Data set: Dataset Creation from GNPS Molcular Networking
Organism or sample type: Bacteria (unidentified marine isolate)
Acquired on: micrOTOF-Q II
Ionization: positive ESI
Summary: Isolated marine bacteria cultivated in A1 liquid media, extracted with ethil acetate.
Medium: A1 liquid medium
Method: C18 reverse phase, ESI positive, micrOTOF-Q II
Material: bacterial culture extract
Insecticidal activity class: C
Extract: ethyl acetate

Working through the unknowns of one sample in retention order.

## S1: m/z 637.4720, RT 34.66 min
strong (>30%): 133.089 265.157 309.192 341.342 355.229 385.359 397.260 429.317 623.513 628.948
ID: Not annotated.

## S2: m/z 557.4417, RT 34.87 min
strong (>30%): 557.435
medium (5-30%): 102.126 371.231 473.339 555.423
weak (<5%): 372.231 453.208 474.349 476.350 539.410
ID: By mass alone: 102.126 C6H16N+.

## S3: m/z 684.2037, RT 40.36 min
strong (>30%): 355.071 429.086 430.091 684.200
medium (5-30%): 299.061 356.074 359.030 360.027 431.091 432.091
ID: Reads as siloxane background ion. This scan alone may not settle the call. Confidence 0.93.
